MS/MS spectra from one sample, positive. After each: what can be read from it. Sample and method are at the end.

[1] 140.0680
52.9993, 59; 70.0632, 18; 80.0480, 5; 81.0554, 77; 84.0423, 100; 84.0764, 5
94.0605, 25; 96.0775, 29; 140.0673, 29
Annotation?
Ion formula probably C5H11NNaO2+. Observed at 23.4 min.
Candidates for C5H11NO2 [M+Na]+, with the chance of each: ethyl 3-aminopropanoate, CCOC(=O)CCN (0.13); Amyl nitrite, CCCCCON=O (0.04); other (0.83)
Peak formulas, by exact mass: m/z 140.0673 precursor; m/z 96.0775 C4H11NNa+ loss of CO2; m/z 84.0423 C2H7NNaO+ loss of C3H4O; m/z 80.0480 C3H7NNa+ loss of C2H4O2; m/z 52.9993 CH2NaO+ loss of C4H9NO

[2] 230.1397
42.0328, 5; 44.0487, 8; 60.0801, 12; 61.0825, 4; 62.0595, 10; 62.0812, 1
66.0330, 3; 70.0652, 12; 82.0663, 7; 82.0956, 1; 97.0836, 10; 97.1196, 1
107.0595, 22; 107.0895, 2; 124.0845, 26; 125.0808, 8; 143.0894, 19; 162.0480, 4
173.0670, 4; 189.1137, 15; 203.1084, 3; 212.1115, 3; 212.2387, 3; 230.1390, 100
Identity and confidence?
Ion formula probably C12H16N5+. This scan alone may not settle the call. Observed at 23.3 min.

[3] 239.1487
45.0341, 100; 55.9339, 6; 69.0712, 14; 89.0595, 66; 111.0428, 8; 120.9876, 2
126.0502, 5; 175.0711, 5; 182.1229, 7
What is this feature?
Ion C10H23O6+, likely [M+H]+ of C10H22O6; structure open. This scan alone may not settle the call. Observed at 23.3 min.
Candidates for C10H22O6 [M+H]+, with the chance of each: pentaethylene glycol, OCCOCCOCCOCCOCCO (0.46); other (0.54)
Peak formulas, by exact mass: m/z 89.0595 C4H9O2+; m/z 45.0341 C2H5O+

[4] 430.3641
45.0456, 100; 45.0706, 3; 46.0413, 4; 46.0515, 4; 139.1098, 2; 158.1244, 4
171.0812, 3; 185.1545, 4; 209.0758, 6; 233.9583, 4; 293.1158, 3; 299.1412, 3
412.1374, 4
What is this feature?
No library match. Ranked ion formulas (unconfirmed): C23H48N3O4+ (50% of fragment height). Observed at 23.2 min.

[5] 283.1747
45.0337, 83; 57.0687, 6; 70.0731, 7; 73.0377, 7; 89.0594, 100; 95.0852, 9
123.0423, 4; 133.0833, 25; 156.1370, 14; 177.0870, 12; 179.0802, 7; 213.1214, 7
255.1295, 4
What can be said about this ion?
[M+H]+ of C12H26O7, probably Hexaethylene glycol, OCCOCCOCCOCCOCCOCCO. Likely class: Organooxygen compounds. This scan alone may not settle the call. Observed at 23.4 min.
Candidates for C12H26O7 [M+H]+, with the chance of each: Hexaethylene glycol, OCCOCCOCCOCCOCCOCCO (0.79); other (0.21)
Peak formulas, by exact mass: m/z 95.0852 C7H11+; m/z 89.0594 C4H9O2+ (piece *CCOCCO); m/z 45.0337 C2H5O+

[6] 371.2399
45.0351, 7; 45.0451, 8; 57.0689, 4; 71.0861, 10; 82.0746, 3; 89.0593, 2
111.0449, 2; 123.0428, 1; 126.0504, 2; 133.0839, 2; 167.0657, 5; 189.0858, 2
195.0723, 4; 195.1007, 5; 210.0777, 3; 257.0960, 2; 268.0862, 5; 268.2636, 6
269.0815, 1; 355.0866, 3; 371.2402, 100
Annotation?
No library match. No formula scored well. By mass alone: 111.0449 C6H7O2+, 89.0593 C4H9O2+, 71.0861 C5H11+, 57.0689 C4H9+. Observed at 23.0 min.

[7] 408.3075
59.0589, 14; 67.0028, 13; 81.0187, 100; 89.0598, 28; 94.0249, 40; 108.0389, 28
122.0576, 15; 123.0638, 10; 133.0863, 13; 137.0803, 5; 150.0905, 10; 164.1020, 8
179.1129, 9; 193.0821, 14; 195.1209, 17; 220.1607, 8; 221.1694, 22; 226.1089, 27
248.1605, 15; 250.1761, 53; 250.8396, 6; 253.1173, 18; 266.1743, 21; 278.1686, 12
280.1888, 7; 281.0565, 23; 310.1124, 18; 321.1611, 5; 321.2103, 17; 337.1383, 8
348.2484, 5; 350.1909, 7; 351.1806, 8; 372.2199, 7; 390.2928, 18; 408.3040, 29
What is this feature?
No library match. No formula scored well. By mass alone: 133.0863 C6H13O3+, 89.0598 C4H9O2+. Observed at 22.8 min.

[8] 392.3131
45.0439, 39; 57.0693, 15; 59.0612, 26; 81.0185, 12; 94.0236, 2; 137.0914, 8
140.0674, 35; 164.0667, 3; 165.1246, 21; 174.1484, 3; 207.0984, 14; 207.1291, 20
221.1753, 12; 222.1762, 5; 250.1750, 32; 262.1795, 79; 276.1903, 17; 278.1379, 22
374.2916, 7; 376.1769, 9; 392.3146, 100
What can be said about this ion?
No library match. No formula scored well. By mass alone: 59.0612 C2H7N2+, 57.0693 C4H9+. Observed at 23.1 min.

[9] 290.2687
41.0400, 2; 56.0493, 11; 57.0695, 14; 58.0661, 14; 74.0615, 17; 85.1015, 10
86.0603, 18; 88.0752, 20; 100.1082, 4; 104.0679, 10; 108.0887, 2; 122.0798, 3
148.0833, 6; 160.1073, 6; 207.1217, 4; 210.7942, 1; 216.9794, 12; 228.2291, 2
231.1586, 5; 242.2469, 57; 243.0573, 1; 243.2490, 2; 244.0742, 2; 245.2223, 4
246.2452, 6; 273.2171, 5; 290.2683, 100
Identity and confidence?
Ion C16H36NO3+, likely [M+H]+ of C16H35NO3; structure open. Observed at 22.8 min.
Peak formulas, by exact mass: m/z 290.2683 precursor; m/z 242.2469 C15H32NO+ loss of CH4O2; m/z 88.0752 C4H10NO+; m/z 86.0603 C4H8NO+; m/z 85.1015 C6H13+; m/z 58.0661 C3H8N+; m/z 57.0695 C4H9+; m/z 56.0493 C3H6N+

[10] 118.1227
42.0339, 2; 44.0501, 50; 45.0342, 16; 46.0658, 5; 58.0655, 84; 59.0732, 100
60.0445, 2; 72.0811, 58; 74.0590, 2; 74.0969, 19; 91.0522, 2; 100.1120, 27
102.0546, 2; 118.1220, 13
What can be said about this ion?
[M+H]+ of C6H15NO, probably N,N-Diethylethanolamine, CCN(CC)CCO. Likely class: Organonitrogen compounds. Observed at 23.0 min.
Candidates for C6H15NO [M+H]+, with the chance of each: N,N-Diethylethanolamine, CCN(CC)CCO (0.80); other (0.20)
Peak formulas, by exact mass: m/z 118.1220 precursor; m/z 100.1120 C6H14N+ loss of H2O; m/z 74.0969 C4H12N+ loss of C2H4O; m/z 72.0811 C4H10N+ loss of C2H6O; m/z 58.0655 C3H8N+ loss of C3H8O; m/z 46.0658 C2H8N+ loss of C4H8O; m/z 45.0342 C2H5O+ loss of C4H11N; m/z 44.0501 C2H6N+ loss of C4H10O

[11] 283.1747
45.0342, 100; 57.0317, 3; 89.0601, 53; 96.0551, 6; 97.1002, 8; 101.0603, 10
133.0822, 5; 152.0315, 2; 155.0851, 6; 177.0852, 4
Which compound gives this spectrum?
[M+H]+ of C12H26O7; best candidate, uncertain: Hexaethylene glycol, OCCOCCOCCOCCOCCOCCO. Observed at 22.8 min.
Candidates for C12H26O7 [M+H]+, with the chance of each: Hexaethylene glycol, OCCOCCOCCOCCOCCOCCO (0.68); other (0.32)
Peak formulas, by exact mass: m/z 101.0603 C5H9O2+; m/z 97.1002 C7H13+; m/z 89.0601 C4H9O2+; m/z 45.0342 C2H5O+

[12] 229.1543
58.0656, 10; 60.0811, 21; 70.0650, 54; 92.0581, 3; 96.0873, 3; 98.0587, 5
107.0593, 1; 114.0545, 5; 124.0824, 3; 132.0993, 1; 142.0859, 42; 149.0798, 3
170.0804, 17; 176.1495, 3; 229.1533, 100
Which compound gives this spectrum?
[M]+ of C11H21N2O3; best candidate, uncertain: Tmap, CC(C(=O)N1CCCC1C(=O)[O-])[N+](C)(C)C. Observed at 23.1 min.
Candidates for C11H20N2O3 [M]+, with the chance of each: Tmap, CC(C(=O)N1CCCC1C(=O)[O-])[N+](C)(C)C (0.69); other (0.31)
Peak formulas, by exact mass: m/z 229.1533 precursor; m/z 170.0804 C8H12NO3+ loss of C3H9N; m/z 142.0859 C7H12NO2+ loss of C4H9NO; m/z 114.0545 C5H8NO2+; m/z 70.0650 C4H8N+; m/z 60.0811 C3H10N+; m/z 58.0656 C3H8N+

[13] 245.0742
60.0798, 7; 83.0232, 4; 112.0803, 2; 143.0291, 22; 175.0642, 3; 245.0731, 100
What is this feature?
Ion formula probably C7H14N2NaO6+. This scan alone may not settle the call. Observed at 22.9 min.
Candidates for C7H14N2O6 [M+Na]+, with the chance of each: Antibiotic SF 1933, NC(=O)NC(C=O)C(O)C(O)C(O)CO (0.35); other (0.65)
Peak formulas, by exact mass: m/z 245.0731 precursor; m/z 83.0232 C3H3N2O+; m/z 60.0798 C3H10N+

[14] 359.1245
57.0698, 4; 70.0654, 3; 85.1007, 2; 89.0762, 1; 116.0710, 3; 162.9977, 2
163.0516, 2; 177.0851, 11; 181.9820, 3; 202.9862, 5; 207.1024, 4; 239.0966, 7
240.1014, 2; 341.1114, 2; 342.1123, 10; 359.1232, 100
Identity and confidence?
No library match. No formula scored well. By mass alone: 116.0710 C5H10NO2+, 85.1007 C6H13+, 70.0654 C4H8N+, 57.0698 C4H9+. Observed at 23.0 min.

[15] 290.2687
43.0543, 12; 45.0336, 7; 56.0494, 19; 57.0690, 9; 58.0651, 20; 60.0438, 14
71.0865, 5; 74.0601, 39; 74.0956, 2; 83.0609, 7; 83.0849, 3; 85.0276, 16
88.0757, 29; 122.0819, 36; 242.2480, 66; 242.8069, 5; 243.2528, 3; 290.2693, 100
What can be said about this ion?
[M+H]+ of C16H35NO3; a weak lead is N,N-bis(2-hydroxyethyl)dodecan-1-amine oxide, CCCCCCCCCCCC[N+]([O-])(CCO)CCO or something close to it. Observed at 23.4 min.
Candidates for C16H35NO3 [M+H]+, with the chance of each: N,N-bis(2-hydroxyethyl)dodecan-1-amine oxide, CCCCCCCCCCCC[N+]([O-])(CCO)CCO (0.53); other (0.47)
Peak formulas, by exact mass: m/z 290.2693 precursor; m/z 242.2480 C15H32NO+ loss of CH4O2; m/z 122.0819 C4H12NO3+; m/z 88.0757 C4H10NO+; m/z 85.0276 C4H5O2+; m/z 83.0849 C6H11+; m/z 74.0601 C3H8NO+; m/z 71.0865 C5H11+; m/z 60.0438 C2H6NO+; m/z 58.0651 C3H8N+; m/z 57.0690 C4H9+; m/z 56.0494 C3H6N+; m/z 45.0336 C2H5O+; m/z 43.0543 C3H7+

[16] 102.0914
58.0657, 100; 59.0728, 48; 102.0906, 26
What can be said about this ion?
[M]+ of C5H12NO; probably Glycine betaine aldehyde, C[N+](C)(C)CC=O or a near isomer. Observed at 23.4 min.
Candidates for C5H12NO [M]+, with the chance of each: Glycine betaine aldehyde, C[N+](C)(C)CC=O (0.47); other (0.53)
Peak formulas, by exact mass: m/z 102.0906 precursor; m/z 58.0657 C3H8N+ loss of C2H4O

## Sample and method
Sample origin: Homo sapiens
MS platform: 6545 Q-TOF LC/MS
Dose: 8 uL injection
Title: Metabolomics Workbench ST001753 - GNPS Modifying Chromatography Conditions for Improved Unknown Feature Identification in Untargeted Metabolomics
Keywords: GNPS
MassIVE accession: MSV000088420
